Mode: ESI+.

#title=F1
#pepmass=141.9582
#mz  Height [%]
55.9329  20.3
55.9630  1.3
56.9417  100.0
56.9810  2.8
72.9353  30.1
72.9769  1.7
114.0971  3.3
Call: Likely inorganic or metal-containing ion. Confidence 0.80. It comes off at 0.3 min.

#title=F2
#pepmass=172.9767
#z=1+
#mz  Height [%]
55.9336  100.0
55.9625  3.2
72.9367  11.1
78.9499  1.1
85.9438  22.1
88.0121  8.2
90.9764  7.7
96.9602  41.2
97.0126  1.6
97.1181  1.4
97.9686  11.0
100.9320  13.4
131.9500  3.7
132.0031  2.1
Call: Likely inorganic or metal-containing ion. Confidence 0.80. It comes off at 0.4 min.

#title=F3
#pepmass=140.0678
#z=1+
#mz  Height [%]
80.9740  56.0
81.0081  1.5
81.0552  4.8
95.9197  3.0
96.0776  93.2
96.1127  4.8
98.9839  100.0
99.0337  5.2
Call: Ion formula probably C5H11NNaO2+. A better scan would help confirm this. Much of the strong signal is not assigned to this ion. It comes off at 0.2 min.

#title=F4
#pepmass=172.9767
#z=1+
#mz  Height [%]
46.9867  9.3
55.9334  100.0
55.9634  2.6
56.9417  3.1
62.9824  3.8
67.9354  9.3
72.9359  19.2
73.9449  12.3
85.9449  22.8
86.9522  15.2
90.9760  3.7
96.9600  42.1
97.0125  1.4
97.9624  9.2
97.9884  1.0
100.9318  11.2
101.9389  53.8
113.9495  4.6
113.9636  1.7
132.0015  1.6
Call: Likely inorganic or metal-containing ion. Confidence 0.80. It comes off at 0.3 min.

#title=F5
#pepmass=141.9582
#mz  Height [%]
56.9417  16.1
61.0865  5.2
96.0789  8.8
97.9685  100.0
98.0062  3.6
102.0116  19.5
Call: Likely inorganic or metal-containing ion. A better scan would help confirm this. Confidence 0.78. It comes off at 0.3 min.

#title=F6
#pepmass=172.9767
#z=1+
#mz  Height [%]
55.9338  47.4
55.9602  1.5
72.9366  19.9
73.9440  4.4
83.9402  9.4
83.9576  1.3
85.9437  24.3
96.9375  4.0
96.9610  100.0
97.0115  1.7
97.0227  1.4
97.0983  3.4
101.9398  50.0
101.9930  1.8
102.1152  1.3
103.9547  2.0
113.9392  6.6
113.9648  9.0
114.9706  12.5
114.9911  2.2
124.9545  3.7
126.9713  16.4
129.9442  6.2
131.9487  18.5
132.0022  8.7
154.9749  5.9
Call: Likely inorganic or metal-containing ion. Confidence 0.80. It comes off at 0.3 min.

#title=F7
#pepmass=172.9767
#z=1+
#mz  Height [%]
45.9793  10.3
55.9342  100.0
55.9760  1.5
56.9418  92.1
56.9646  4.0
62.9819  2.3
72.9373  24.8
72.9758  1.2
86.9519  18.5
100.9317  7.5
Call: Likely inorganic or metal-containing ion. Confidence 0.80. It comes off at 0.3 min.

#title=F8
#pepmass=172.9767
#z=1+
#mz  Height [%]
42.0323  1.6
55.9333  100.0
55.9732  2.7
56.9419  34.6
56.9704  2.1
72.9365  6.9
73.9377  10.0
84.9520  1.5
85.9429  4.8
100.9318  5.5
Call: Likely inorganic or metal-containing ion. Confidence 0.80. It comes off at 0.3 min.

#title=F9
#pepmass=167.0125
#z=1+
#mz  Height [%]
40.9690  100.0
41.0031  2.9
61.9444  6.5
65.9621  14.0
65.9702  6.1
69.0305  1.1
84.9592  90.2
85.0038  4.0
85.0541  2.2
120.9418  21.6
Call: Likely inorganic or metal-containing ion. A better scan would help confirm this. Confidence 0.77. It comes off at 0.3 min.

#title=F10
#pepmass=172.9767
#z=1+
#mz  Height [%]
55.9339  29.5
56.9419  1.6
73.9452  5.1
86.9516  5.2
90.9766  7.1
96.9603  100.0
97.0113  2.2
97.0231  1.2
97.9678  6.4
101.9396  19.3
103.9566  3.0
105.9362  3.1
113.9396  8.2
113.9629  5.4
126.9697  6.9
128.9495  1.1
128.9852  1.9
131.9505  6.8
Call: Likely inorganic or metal-containing ion. Confidence 0.80. It comes off at 0.4 min.

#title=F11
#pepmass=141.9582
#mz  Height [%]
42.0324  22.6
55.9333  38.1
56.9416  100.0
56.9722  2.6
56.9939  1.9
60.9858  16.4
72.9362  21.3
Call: Likely inorganic or metal-containing ion. Confidence 0.80. It comes off at 0.3 min.

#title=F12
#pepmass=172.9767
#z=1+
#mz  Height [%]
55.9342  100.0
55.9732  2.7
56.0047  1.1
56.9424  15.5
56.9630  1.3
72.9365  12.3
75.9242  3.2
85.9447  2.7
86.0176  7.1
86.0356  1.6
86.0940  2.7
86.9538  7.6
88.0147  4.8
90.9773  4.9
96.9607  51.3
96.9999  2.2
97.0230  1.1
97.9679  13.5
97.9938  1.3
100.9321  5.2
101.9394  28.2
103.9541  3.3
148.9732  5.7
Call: Likely inorganic or metal-containing ion. Confidence 0.80. It comes off at 0.3 min.

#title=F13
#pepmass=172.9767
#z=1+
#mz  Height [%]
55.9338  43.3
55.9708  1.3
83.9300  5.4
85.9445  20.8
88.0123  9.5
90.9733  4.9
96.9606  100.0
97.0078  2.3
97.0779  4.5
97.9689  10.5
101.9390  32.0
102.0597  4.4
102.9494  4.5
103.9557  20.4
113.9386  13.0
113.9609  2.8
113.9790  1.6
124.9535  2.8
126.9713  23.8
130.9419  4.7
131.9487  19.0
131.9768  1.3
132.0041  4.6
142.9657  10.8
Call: Likely inorganic or metal-containing ion. Confidence 0.80. It comes off at 0.3 min.

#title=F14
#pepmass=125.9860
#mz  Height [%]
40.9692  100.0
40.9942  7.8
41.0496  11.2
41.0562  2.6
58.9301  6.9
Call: Likely inorganic or metal-containing ion. A better scan would help confirm this. Confidence 0.64. It comes off at 0.3 min.

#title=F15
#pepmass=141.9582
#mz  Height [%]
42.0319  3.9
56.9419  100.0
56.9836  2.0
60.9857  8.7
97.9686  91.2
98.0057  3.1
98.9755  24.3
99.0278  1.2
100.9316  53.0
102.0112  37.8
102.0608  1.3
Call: Likely inorganic or metal-containing ion. Confidence 0.80. It comes off at 0.2 min.

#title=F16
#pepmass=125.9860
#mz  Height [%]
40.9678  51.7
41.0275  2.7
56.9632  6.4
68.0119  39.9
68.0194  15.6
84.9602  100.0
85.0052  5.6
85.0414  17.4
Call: Likely inorganic or metal-containing ion. Confidence 0.80. It comes off at 0.2 min.

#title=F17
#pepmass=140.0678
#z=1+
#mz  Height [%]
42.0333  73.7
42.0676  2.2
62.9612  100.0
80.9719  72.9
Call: Likely inorganic or metal-containing ion. A better scan would help confirm this. Confidence 0.75. It comes off at 0.3 min.

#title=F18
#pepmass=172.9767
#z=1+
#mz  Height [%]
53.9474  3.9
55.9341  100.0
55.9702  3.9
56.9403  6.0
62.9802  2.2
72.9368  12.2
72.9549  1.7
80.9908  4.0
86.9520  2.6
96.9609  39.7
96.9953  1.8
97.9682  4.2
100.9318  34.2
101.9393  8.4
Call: Likely inorganic or metal-containing ion. Confidence 0.80. It comes off at 0.2 min.

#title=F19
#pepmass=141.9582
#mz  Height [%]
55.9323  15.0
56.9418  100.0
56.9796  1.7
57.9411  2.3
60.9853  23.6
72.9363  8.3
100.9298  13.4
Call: Likely inorganic or metal-containing ion. Confidence 0.80. It comes off at 0.2 min.

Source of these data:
Species: Thapsia garganica
Preparation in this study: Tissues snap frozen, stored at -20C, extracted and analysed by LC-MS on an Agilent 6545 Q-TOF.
Data set: Thapsia Chemical Defense
